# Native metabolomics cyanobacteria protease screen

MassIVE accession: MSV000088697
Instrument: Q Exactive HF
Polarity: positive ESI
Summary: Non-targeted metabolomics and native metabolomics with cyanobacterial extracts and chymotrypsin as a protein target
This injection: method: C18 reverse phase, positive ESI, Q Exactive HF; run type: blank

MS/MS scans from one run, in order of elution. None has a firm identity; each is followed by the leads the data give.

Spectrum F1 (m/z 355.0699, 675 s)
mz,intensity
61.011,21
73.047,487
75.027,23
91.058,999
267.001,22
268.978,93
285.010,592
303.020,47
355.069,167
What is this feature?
Reads as siloxane background ion.

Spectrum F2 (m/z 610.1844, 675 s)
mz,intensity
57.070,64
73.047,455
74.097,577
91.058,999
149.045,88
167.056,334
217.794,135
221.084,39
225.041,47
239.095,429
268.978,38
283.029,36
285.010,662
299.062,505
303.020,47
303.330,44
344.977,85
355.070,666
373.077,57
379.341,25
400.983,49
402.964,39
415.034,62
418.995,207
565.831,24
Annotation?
Reads as siloxane background ion.

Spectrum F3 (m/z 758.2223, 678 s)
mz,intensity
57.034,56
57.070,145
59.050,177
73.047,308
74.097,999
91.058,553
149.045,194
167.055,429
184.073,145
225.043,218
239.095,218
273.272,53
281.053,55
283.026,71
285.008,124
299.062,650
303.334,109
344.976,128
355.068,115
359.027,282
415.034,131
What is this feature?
Reads as siloxane background ion.

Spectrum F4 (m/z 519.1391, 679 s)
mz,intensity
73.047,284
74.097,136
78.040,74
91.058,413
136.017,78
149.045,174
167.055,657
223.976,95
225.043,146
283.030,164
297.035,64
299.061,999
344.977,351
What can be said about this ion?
Reads as siloxane background ion.

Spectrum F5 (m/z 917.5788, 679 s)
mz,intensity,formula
217.053,210,
247.882,30,
303.330,63,
465.228,125,
479.249,135,
491.205,62,
493.258,62,
503.244,392,
521.250,133,
537.249,104,
547.233,115,
551.266,999,C33H35N4O4+
552.273,359,
565.245,270,C33H33N4O5+
579.259,294,C34H35N4O5+
606.247,68,
607.251,112,
639.281,308,C36H39N4O7+
666.757,35,
830.560,78,
885.546,92,
917.587,68,precursor
What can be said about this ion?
Best ion formula, uncertain: C56H77N4O7+.
Structure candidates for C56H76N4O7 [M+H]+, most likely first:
C=Cc1c(C)c2cc3nc(c4c5nc(cc6[nH]c(cc1[nH]2)c(C)c6CC)C(C)=C5C(=O)OC4(OC)C(=O)OC)C(CCC(=O)OCC=C(C)CCCC(C)CCCC(C)CCCC(C)C)C3C (0.27)
C=Cc1c2[nH]c(c1C)C=C1N=C(C(=C(O)C(=O)OC)C3=NC(=CC4=NC(=C2)C(C)=C4CC)C(C)=C3C(=O)OC)C(CCC(=O)OCC=C(C)CCCC(C)CCCC(C)CCCC(C)C)C1C (0.04)
none of these (0.69)

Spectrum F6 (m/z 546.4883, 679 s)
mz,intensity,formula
60.045,135,C2H6NO+
64.897,47,
74.097,231,C4H12N+
79.055,52,C6H7+
81.070,65,C6H9+
95.086,137,C7H11+
107.086,42,C8H11+
109.101,67,C8H13+
121.101,60,C9H13+
142.915,52,
217.945,222,
303.334,57,
510.475,49,
528.478,276,C35H62NO2+ (loss of H2O)
546.489,999,precursor
Best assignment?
Best ion formula, uncertain: C35H64NO3+.

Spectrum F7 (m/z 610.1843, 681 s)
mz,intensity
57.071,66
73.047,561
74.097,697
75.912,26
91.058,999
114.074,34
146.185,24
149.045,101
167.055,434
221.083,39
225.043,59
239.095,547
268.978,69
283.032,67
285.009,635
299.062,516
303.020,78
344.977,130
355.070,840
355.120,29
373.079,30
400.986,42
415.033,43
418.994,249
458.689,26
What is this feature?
Reads as siloxane background ion.

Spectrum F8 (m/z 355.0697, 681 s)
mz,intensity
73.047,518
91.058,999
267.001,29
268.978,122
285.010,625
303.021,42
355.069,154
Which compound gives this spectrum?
Reads as siloxane background ion.
